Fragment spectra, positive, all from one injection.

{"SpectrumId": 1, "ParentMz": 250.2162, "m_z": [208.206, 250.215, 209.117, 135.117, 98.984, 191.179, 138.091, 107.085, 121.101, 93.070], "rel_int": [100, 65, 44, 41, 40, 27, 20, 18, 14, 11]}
Tentative composition C16H28NO+. (p = 0.58).
Annotated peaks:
  93.070 C7H9+
  107.085 C8H11+
  121.101 C9H13+
  135.117 C10H15+
  138.091 C8H12NO+
  191.179 C14H23+ loss of C2H5NO
  208.206 C14H26N+ loss of C2H2O
  250.215 C16H28NO+ (precursor)

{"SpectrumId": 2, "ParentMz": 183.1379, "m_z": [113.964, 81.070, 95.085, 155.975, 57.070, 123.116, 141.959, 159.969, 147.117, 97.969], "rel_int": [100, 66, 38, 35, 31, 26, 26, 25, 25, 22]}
Composition C11H19O2+; not identified further. (p = 0.96).
Annotated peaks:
  57.070 C4H9+
  81.070 C6H9+
  95.085 C7H11+ loss of C4H8O2
  123.116 C9H15+ loss of C2H4O2
  147.117 C11H15+ loss of 2 H2O

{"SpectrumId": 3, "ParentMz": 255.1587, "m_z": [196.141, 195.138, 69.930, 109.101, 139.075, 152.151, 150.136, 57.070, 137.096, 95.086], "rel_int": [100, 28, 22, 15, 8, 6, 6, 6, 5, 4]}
Tentative composition C14H23O4+. Much of the strong signal is not assigned to this ion.

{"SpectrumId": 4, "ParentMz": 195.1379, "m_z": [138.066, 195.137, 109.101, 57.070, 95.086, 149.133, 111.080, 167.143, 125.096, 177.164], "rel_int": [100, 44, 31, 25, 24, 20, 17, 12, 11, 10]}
Composition C12H19O2+; not identified further. (p = 1.00).
Annotated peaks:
  57.070 C4H9+
  95.086 C7H11+
  109.101 C8H13+ loss of C4H6O2
  111.080 C7H11O+ loss of C5H8O
  125.096 C8H13O+ loss of C4H6O
  149.133 C11H17+ loss of CH2O2
  167.143 C11H19O+ loss of CO
  195.137 C12H19O2+ (precursor)

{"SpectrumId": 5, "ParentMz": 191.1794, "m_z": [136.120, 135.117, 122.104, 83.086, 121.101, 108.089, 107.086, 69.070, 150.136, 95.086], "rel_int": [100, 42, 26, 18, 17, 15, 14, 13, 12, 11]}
Composition C14H23+; not identified further. Much of the strong signal is not assigned to this ion.

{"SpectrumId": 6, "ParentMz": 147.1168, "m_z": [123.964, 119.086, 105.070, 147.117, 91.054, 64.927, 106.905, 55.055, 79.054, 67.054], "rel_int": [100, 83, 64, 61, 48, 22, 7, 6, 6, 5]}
Tentative composition C11H15+. (p = 0.89).
Annotated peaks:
  55.055 C4H7+ loss of C7H8
  67.054 C5H7+ loss of C6H8
  79.054 C6H7+ loss of C5H8
  91.054 C7H7+ loss of C4H8
  105.070 C8H9+ loss of C3H6
  119.086 C9H11+ loss of C2H4
  147.117 C11H15+ (precursor)

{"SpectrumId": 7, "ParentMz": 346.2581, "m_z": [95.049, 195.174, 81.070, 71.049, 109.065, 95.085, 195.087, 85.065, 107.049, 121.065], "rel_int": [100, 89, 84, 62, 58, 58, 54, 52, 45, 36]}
Tentative formulas, best first: C18H36NO5+ 0.77. If C18H36NO5+: fragment formulas: 195.174 C13H23O+, 121.065 C8H9O+, 109.065 C7H9O+, 107.049 C7H7O+, 95.085 C7H11+, 95.049 C6H7O+, 85.065 C5H9O+, 81.070 C6H9+, 71.049 C4H7O+. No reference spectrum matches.

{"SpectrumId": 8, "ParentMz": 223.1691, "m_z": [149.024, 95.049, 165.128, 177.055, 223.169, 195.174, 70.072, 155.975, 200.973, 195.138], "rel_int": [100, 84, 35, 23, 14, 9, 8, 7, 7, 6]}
Likely formula C14H22O2 ([M+H]+, ion C14H23O2+).

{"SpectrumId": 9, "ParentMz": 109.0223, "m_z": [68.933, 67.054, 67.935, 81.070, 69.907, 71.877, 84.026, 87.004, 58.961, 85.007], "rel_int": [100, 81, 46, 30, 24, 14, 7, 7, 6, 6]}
Formula: undetermined. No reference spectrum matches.

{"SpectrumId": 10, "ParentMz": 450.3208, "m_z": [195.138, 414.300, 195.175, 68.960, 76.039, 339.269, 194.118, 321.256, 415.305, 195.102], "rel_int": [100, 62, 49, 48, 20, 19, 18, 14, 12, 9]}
Likely Glycoursodeoxycholic acid, CC(CCC(=O)NCC(=O)O)C1CCC2C3C(O)CC4CC(O)CCC4(C)C3CCC12C or a close isomer (C26H43NO5, [M+H]+). (p = 0.76).
Structure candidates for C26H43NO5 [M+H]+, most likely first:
  glycodeoxycholic acid, CC(CCC(=O)NCC(=O)O)C1CCC2C3CCC4CC(O)CCC4(C)C3CC(O)C12C 9%
  Glycoursodeoxycholic acid, CC(CCC(=O)NCC(=O)O)C1CCC2C3C(O)CC4CC(O)CCC4(C)C3CCC12C 3%
  something else 88%
Annotated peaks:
  76.039 C2H6NO2+
  194.118 C11H16NO2+
  195.102 C11H15O3+
  195.138 C12H19O2+
  195.175 C13H23O+
  339.269 C24H35O+
  414.300 C26H40NO3+ loss of 2 H2O

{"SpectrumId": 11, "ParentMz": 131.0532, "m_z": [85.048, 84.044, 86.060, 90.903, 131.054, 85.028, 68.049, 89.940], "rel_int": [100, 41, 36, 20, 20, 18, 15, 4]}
Losses from the precursor: CH2O2 to 85.048. Formula: undetermined. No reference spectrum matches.

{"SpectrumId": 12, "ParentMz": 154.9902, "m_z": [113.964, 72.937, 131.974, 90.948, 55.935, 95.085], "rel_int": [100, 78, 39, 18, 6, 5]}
Reads as inorganic or metal-containing ion. (p = 0.80).

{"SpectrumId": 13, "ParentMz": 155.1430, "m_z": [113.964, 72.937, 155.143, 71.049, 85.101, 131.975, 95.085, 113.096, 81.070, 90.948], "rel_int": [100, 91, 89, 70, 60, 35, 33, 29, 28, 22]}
Likely formula C10H18O ([M+H]+, ion C10H19O+). (p = 0.94).
Structure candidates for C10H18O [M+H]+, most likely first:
  dec-3-en-2-one, CCCCCCC=CC(C)=O 36%
  dec-2-enal, CCCCCCCC=CC=O 8%
  Linalool, C=CC(C)(O)CCC=C(C)C 8%
  something else 48%
Annotated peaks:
  71.049 C4H7O+ loss of C6H12
  81.070 C6H9+ loss of C4H10O
  85.101 C6H13+ loss of C4H6O
  95.085 C7H11+ loss of C3H8O
  113.096 C7H13O+ loss of C3H6
  155.143 C10H19O+ (precursor)

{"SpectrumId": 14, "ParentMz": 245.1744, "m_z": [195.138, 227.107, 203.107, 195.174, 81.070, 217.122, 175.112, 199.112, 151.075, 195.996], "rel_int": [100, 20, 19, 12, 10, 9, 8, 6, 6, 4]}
Tentative composition C13H25O4+. (p = 0.70).
Structure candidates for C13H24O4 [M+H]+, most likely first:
  12-methoxy-12-oxododecanoic acid, COC(=O)CCCCCCCCCCC(=O)O 19%
  3-(1-hydroxy-6-methylheptyl)-4-methoxyoxolan-2-one, COC1COC(=O)C1C(O)CCCCC(C)C 6%
  something else 75%
Annotated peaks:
  81.070 C6H9+
  175.112 C12H15O+ loss of CH10O3
  195.138 C12H19O2+ loss of CH6O2

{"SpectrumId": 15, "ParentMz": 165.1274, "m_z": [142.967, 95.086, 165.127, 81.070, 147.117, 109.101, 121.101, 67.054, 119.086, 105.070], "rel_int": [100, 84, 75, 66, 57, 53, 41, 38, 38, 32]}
Composition C11H17O+; not identified further. (p = 1.00).
Annotated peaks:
  67.054 C5H7+ loss of C6H10O
  81.070 C6H9+ loss of C5H8O
  95.086 C7H11+ loss of C4H6O
  105.070 C8H9+ loss of C3H8O
  109.101 C8H13+ loss of C3H4O
  119.086 C9H11+ loss of C2H6O
  121.101 C9H13+ loss of C2H4O
  147.117 C11H15+ loss of H2O
  165.127 C11H17O+ (precursor)

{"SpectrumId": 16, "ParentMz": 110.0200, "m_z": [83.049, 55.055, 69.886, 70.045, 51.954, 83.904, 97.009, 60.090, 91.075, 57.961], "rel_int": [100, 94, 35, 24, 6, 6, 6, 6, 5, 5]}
Formula: undetermined. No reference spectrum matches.

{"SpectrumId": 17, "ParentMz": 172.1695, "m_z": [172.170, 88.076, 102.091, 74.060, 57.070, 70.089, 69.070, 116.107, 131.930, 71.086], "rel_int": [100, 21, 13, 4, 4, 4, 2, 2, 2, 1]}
Likely Decanamide, CCCCCCCCCC(N)=O (C10H21NO, [M+H]+). Class: Fatty Acyls. (p = 0.73).
Structure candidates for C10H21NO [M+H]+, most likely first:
  Decanamide, CCCCCCCCCC(N)=O 73%
  something else 27%
Annotated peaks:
  57.070 C4H9+ from *CCCC
  69.070 C5H9+
  71.086 C5H11+ from *CCCCC
  74.060 C3H8NO+ loss of C7H14
  88.076 C4H10NO+ from *CCCC(N)=O
  102.091 C5H12NO+ from *CCCCC(N)=O
  116.107 C6H14NO+ from *CCCCCC(N)=O
  172.170 C10H22NO+ (precursor)

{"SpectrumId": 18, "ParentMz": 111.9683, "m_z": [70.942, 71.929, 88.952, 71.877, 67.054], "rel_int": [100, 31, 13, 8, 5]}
Reads as inorganic or metal-containing ion. (p = 0.80).

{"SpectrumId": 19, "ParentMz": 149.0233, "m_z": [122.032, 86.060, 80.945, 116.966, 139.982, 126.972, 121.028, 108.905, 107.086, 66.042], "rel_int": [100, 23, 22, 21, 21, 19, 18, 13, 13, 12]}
Losses from the precursor: CO to 121.028. Low-mass fragments fit 86.060 C4H8NO+. Formula: undetermined. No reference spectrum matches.

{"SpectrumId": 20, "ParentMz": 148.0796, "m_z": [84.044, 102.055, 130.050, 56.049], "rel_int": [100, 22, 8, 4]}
Formula: undetermined. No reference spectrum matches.

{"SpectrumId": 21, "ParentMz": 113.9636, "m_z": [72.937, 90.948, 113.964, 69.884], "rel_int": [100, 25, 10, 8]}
Reads as inorganic or metal-containing ion. (p = 0.65).

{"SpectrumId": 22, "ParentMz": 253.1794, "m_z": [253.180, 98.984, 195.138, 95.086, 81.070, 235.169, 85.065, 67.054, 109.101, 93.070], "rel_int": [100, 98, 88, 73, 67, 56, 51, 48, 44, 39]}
Composition C15H25O3+; not identified further. (p = 1.00).
Annotated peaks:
  67.054 C5H7+
  81.070 C6H9+
  85.065 C5H9O+
  93.070 C7H9+
  95.086 C7H11+
  109.101 C8H13+
  195.138 C12H19O2+ loss of C3H6O
  235.169 C15H23O2+ loss of H2O
  253.180 C15H25O3+ (precursor)

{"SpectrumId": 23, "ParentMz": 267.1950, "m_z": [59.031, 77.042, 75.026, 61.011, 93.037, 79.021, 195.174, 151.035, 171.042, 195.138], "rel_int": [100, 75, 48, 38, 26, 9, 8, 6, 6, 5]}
Tentative composition C16H27O3+. This spectrum alone may not be enough to confirm it. Much of the strong signal is not assigned to this ion.

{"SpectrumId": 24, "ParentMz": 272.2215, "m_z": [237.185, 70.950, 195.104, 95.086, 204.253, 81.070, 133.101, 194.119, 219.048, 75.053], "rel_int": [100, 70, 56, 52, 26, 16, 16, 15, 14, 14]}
Composition C15H30NO3+; not identified further.

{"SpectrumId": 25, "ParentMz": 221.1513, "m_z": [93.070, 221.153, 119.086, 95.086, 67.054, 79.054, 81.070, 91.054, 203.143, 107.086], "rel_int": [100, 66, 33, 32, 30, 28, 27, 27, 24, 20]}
Low-mass fragments fit 95.086 C7H11+, 81.070 C6H9+, 67.054 C5H7+. Tentative formulas, best first: C12H22NaO2+ 0.11. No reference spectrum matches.

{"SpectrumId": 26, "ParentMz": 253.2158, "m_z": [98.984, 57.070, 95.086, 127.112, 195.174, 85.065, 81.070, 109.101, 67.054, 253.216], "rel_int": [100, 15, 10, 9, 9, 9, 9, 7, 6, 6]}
Composition C16H29O2+; not identified further. Much of the strong signal is not assigned to this ion.

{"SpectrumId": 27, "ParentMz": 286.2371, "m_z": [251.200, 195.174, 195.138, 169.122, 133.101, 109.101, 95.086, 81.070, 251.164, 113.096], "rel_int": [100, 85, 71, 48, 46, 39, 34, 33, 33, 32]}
Tentative composition C16H32NO3+. (p = 0.87).
Annotated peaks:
  81.070 C6H9+
  95.086 C7H11+
  109.101 C8H13+
  113.096 C7H13O+
  133.101 C10H13+
  169.122 C10H17O2+
  195.174 C13H23O+ loss of C3H9NO2
  251.200 C16H27O2+ loss of H2O + NH3

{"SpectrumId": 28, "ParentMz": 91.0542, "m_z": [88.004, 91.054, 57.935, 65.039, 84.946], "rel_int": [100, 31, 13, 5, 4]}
Tentative composition C7H7+. This spectrum alone may not be enough to confirm it. Much of the strong signal is not assigned to this ion.

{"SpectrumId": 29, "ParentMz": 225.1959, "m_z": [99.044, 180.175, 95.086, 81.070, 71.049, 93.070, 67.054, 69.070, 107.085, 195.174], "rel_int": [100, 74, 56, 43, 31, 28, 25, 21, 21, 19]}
Likely formula C13H24N2O ([M+H]+, ion C13H25N2O+). (p = 0.73).
Annotated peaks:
  67.054 C5H7+
  69.070 C5H9+
  71.049 C4H7O+
  81.070 C6H9+
  93.070 C7H9+
  95.086 C7H11+
  107.085 C8H11+
  180.175 C12H22N+ loss of CH3NO

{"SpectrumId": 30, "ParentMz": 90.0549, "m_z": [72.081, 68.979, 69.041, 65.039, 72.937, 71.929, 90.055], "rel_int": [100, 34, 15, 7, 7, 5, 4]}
Formula: undetermined. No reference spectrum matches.

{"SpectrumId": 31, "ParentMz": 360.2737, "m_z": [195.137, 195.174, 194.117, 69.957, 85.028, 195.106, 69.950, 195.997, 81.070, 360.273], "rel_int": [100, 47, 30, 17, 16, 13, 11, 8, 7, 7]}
Tentative formulas, best first: C19H38NO5+ 0.56. If C19H38NO5+: peaks explained: 195.174 C13H23O+, 195.137 C12H19O2+, 194.117 C11H16NO2+, 85.028 C4H5O2+, 81.070 C6H9+. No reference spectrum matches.

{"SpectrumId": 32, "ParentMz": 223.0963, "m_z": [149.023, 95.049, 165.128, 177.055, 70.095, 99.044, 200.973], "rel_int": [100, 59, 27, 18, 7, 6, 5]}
Likely Diethyl phthalate, CCOC(=O)c1ccccc1C(=O)OCC (C12H14O4, [M+H]+). Class: Benzene and substituted derivatives. (p = 0.89).
Structure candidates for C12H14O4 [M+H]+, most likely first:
  Diethyl phthalate, CCOC(=O)c1ccccc1C(=O)OCC 89%
  something else 11%
Annotated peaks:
  95.049 C6H7O+
  99.044 C5H7O2+
  149.023 C8H5O3+ loss of C4H10O
  177.055 C10H9O3+ loss of C2H6O

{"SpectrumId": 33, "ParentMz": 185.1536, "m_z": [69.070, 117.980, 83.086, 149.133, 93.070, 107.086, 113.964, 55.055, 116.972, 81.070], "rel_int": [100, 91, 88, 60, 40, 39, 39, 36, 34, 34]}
Likely delta-Undecalactone, CCCCCCC1CCCC(=O)O1 or a close isomer (C11H20O2, [M+H]+). (p = 0.77).
Structure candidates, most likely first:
  delta-Undecalactone, CCCCCCC1CCCC(=O)O1 as [M+H]+ 30%
  11-hydroxyundecanoic acid, O=C(O)CCCCCCCCCCO as [M+H-H2O]+ 6%
  CCCCCCC1(C)CCC(=O)O1 as [M+H]+ 4%
  something else 60%
Annotated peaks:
  55.055 C4H7+
  69.070 C5H9+
  81.070 C6H9+
  83.086 C6H11+
  93.070 C7H9+ loss of C4H12O2
  107.086 C8H11+ loss of C3H10O2
  149.133 C11H17+ loss of 2 H2O

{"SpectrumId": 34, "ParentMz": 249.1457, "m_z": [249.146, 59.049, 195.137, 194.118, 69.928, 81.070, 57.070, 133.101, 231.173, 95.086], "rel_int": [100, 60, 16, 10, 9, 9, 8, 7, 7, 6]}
Low-mass fragments fit 95.086 C7H11+, 81.070 C6H9+, 59.049 C3H7O+, 57.070 C4H9+. Formula: undetermined. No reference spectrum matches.
